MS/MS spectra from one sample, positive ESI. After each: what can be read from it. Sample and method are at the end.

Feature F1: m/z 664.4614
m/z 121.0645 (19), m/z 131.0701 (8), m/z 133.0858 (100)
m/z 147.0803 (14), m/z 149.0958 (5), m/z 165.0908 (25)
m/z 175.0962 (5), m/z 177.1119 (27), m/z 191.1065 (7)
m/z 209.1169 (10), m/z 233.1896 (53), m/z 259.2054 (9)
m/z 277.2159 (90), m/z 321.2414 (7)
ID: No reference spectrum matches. No formula scored well. Low-mass fragments fit 165.0908 C10H13O2+, 133.0858 C6H13O3+, 131.0701 C6H11O3+, 121.0645 C8H9O+. Often a marker: 133.0858 (polyethylene glycol unit); isomers are possible. It comes off at 12.6 min.

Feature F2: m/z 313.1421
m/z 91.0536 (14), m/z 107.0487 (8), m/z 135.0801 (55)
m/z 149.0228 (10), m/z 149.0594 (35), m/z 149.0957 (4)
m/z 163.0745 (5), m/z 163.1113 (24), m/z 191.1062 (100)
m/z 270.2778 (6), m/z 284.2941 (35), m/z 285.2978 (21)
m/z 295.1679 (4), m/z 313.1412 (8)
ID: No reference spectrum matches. No formula scored well. Low-mass fragments fit 163.1113 C11H15O+, 135.0801 C9H11O+, 107.0487 C7H7O+, 91.0536 C7H7+. It comes off at 12.8 min.

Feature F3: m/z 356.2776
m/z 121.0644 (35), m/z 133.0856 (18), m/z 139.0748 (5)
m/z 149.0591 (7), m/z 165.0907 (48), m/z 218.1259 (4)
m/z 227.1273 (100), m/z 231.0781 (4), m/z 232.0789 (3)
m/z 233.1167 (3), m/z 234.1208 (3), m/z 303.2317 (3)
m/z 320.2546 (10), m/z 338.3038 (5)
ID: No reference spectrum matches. No formula scored well. Low-mass fragments fit 133.0856 C6H13O3+, 121.0644 C8H9O+. Often a marker: 133.0856 (polyethylene glycol unit); isomers are possible. It comes off at 12.9 min.

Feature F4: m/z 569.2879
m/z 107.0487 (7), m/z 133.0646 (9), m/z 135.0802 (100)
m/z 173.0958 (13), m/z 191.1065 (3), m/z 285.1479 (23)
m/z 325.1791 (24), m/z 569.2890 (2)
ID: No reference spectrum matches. No formula scored well. Low-mass fragments fit 135.0802 C9H11O+, 107.0487 C7H7O+. It comes off at 12.9 min.

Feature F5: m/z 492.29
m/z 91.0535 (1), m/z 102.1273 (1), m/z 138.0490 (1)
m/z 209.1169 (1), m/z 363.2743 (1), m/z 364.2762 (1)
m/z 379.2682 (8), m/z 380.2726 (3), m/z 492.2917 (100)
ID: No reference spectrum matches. No formula scored well. Low-mass fragments fit 102.1273 C6H16N+, 91.0535 C7H7+. It comes off at 13.9 min.

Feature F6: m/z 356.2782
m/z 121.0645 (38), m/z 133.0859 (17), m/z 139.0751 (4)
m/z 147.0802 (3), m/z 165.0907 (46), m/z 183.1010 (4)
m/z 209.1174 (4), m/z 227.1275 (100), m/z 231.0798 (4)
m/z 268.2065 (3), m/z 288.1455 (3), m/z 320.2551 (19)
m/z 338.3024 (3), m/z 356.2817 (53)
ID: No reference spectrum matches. No formula scored well. Low-mass fragments fit 133.0859 C6H13O3+, 121.0645 C8H9O+. Often a marker: 133.0859 (polyethylene glycol unit); isomers are possible. It comes off at 13.9 min.

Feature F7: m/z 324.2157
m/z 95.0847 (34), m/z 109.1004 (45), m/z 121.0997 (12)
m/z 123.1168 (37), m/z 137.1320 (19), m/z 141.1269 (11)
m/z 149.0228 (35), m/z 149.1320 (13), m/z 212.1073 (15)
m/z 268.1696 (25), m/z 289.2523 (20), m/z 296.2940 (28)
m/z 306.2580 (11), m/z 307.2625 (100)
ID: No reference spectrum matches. No formula scored well. Low-mass fragments fit 149.1320 C11H17+, 141.1269 C9H17O+, 137.1320 C10H17+, 123.1168 C9H15+, 109.1004 C8H13+, 95.0847 C7H11+. It comes off at 14.1 min.

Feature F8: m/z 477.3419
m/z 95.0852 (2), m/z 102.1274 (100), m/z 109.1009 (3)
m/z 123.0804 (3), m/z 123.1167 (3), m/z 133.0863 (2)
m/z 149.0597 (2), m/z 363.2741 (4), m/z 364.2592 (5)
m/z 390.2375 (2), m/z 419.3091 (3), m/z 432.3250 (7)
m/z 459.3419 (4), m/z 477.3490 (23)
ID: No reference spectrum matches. No formula scored well. Low-mass fragments fit 102.1274 C6H16N+. It comes off at 14.2 min.

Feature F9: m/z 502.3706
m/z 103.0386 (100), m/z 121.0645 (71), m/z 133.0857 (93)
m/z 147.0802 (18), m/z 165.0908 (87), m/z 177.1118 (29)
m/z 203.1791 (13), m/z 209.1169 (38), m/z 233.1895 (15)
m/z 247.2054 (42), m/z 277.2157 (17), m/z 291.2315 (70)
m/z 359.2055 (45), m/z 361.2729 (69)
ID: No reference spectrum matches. No formula scored well. Low-mass fragments fit 165.0908 C10H13O2+, 133.0857 C6H13O3+, 121.0645 C8H9O+, 103.0386 C4H7O3+. Often a marker: 133.0857 (polyethylene glycol unit); isomers are possible. It comes off at 14.4 min.

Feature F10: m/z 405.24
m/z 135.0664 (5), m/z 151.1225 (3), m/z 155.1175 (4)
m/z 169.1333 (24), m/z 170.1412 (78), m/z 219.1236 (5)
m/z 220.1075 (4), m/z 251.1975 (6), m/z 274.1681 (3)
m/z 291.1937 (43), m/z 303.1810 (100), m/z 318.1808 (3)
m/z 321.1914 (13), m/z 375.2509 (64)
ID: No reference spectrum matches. No formula scored well. Low-mass fragments fit 169.1333 C9H17N2O+, 135.0664 C6H7N4+. It comes off at 14.5 min.

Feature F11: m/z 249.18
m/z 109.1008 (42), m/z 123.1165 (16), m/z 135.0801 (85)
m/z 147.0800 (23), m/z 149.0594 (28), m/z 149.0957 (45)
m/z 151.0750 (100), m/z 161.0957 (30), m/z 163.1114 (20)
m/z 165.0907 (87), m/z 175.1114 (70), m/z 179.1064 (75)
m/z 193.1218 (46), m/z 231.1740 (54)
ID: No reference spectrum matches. No formula scored well. It comes off at 14.5 min.

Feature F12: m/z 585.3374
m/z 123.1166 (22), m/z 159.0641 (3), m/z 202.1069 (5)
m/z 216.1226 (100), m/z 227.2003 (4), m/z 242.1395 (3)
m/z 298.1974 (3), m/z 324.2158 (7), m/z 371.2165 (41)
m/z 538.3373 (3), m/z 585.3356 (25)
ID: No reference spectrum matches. No formula scored well. Low-mass fragments fit 123.1166 C9H15+. It comes off at 14.7 min.

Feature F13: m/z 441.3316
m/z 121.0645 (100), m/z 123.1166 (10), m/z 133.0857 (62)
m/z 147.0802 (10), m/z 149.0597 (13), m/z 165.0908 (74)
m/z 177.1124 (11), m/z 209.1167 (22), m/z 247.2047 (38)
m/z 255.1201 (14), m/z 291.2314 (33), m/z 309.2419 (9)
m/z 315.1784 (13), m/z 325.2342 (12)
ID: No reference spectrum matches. No formula scored well. Low-mass fragments fit 165.0908 C10H13O2+, 133.0857 C6H13O3+, 123.1166 C9H15+, 121.0645 C8H9O+. Often a marker: 133.0857 (polyethylene glycol unit); isomers are possible. It comes off at 14.8 min.

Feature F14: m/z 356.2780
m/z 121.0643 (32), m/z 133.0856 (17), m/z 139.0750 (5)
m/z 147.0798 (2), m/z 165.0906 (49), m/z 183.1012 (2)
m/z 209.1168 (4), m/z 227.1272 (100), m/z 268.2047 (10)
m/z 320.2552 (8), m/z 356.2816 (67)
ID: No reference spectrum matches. No formula scored well. Low-mass fragments fit 133.0856 C6H13O3+, 121.0643 C8H9O+. Often a marker: 133.0856 (polyethylene glycol unit); isomers are possible. It comes off at 14.9 min.

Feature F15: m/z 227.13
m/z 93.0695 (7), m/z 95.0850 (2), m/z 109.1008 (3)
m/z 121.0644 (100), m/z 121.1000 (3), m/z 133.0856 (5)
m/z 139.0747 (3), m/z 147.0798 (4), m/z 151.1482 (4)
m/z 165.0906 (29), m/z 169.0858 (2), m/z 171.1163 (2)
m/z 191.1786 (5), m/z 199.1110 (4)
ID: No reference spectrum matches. No formula scored well. Low-mass fragments fit 93.0695 C7H9+. It comes off at 15.1 min.

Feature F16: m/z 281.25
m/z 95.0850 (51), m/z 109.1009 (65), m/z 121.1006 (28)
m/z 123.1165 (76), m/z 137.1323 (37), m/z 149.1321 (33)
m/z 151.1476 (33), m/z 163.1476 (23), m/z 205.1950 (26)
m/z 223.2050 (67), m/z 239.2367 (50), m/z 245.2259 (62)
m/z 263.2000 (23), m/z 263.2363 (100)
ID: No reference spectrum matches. No formula scored well. It comes off at 15.1 min.

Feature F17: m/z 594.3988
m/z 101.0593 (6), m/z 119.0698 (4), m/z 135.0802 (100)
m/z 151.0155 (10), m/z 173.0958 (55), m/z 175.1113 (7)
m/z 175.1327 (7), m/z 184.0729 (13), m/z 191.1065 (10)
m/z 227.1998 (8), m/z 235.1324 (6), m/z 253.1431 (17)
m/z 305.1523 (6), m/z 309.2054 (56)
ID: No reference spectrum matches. No formula scored well. Low-mass fragments fit 135.0802 C9H11O+, 101.0593 C5H9O2+. It comes off at 15.3 min.

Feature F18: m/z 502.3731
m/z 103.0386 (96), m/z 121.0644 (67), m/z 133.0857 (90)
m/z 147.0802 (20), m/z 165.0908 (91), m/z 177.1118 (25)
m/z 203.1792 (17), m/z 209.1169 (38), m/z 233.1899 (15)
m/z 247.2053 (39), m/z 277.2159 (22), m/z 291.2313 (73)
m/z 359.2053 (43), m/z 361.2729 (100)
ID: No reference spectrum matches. No formula scored well. Low-mass fragments fit 165.0908 C10H13O2+, 133.0857 C6H13O3+, 121.0644 C8H9O+, 103.0386 C4H7O3+. Often a marker: 133.0857 (polyethylene glycol unit); isomers are possible. It comes off at 15.5 min.

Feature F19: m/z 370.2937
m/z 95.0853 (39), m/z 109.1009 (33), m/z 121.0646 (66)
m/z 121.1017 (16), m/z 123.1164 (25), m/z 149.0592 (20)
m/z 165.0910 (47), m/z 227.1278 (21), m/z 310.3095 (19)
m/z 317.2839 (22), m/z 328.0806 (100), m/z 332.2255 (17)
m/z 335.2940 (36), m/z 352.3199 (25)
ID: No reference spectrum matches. No formula scored well. Low-mass fragments fit 165.0910 C10H13O2+, 123.1164 C9H15+, 121.0646 C8H9O+, 109.1009 C8H13+, 95.0853 C7H11+. It comes off at 15.5 min.

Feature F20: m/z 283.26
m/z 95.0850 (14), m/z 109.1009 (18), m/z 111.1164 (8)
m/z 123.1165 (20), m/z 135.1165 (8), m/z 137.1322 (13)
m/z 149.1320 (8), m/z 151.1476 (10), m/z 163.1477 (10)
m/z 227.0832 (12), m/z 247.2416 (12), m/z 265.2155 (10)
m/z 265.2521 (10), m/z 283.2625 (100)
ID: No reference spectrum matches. No formula scored well. It comes off at 15.6 min.

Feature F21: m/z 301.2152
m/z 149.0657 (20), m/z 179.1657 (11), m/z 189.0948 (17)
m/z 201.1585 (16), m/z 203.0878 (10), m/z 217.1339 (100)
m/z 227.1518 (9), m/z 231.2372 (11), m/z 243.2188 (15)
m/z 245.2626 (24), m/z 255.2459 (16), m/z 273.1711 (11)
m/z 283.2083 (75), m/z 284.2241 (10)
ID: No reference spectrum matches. No formula scored well. It comes off at 15.7 min.

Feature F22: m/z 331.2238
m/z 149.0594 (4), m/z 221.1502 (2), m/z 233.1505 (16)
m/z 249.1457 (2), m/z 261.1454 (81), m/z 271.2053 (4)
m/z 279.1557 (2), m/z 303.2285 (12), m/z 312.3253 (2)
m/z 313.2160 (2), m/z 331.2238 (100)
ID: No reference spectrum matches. No formula scored well. It comes off at 15.7 min.

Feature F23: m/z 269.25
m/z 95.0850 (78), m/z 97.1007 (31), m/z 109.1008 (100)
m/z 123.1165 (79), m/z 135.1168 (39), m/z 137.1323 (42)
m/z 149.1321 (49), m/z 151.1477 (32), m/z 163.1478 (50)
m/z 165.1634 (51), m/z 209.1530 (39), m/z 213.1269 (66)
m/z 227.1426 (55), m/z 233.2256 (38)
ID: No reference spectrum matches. No formula scored well. It comes off at 15.8 min.

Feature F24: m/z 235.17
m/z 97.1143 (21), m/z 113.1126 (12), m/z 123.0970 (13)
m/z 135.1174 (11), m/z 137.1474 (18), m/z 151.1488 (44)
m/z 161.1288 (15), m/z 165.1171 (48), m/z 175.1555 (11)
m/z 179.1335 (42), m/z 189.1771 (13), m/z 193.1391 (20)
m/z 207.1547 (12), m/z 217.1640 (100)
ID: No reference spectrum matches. No formula scored well. It comes off at 16.0 min.

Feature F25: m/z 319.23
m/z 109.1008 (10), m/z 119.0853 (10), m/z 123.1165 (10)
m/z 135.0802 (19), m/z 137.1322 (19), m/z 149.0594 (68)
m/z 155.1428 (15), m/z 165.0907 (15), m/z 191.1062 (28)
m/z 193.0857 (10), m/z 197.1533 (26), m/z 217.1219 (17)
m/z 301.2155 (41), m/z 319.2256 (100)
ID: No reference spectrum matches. No formula scored well. Low-mass fragments fit 155.1428 C10H19O+, 119.0853 C9H11+, 109.1008 C8H13+. It comes off at 16.0 min.

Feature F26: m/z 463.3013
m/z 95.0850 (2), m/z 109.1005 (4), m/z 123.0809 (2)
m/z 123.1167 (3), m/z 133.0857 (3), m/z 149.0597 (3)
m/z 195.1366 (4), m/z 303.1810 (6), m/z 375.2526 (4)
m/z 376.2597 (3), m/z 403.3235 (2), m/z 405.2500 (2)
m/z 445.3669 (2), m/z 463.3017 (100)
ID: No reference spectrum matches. No formula scored well. Low-mass fragments fit 133.0857 C6H13O3+, 123.1167 C9H15+, 109.1005 C8H13+, 95.0850 C7H11+. Often a marker: 133.0857 (polyethylene glycol unit); isomers are possible. It comes off at 16.1 min.

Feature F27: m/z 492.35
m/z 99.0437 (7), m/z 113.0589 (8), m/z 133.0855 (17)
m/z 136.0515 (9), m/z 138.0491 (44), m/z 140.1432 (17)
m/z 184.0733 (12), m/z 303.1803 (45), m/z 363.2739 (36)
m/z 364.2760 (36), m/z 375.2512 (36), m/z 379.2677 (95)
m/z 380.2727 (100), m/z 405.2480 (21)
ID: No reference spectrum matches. No formula scored well. Low-mass fragments fit 140.1432 C9H18N+, 133.0855 C6H13O3+, 99.0437 C5H7O2+. Often a marker: 133.0855 (polyethylene glycol unit); isomers are possible. It comes off at 16.2 min.

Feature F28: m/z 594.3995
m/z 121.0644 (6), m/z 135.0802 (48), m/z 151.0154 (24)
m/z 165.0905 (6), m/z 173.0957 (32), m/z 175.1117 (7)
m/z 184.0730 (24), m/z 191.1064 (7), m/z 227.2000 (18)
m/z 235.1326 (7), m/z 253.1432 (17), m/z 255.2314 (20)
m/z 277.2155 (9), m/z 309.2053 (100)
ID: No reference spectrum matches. No formula scored well. Low-mass fragments fit 135.0802 C9H11O+, 121.0644 C8H9O+. It comes off at 16.3 min.

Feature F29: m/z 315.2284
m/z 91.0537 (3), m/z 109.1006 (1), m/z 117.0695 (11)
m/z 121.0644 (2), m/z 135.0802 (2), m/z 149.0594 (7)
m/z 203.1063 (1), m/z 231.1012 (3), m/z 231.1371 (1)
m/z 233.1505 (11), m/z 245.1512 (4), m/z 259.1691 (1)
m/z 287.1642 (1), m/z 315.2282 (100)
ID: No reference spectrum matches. No formula scored well. Low-mass fragments fit 135.0802 C9H11O+, 121.0644 C8H9O+, 109.1006 C8H13+, 91.0537 C7H7+. Often a marker: 91.0537 (benzyl or tropylium); isomers are possible. It comes off at 16.3 min.

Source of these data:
Species: Homo sapiens
Mass spectrometer: LTQ Orbitrap Velos
This injection: method: lipidomics, positive mode, HSS T3 column, LTQ Orbitrap Velos; extract: MPLEx chloroform phase (lipids); treatment: icMERS-CoV infection; time: 0 h; material: primary human microvascular endothelial cells
Study: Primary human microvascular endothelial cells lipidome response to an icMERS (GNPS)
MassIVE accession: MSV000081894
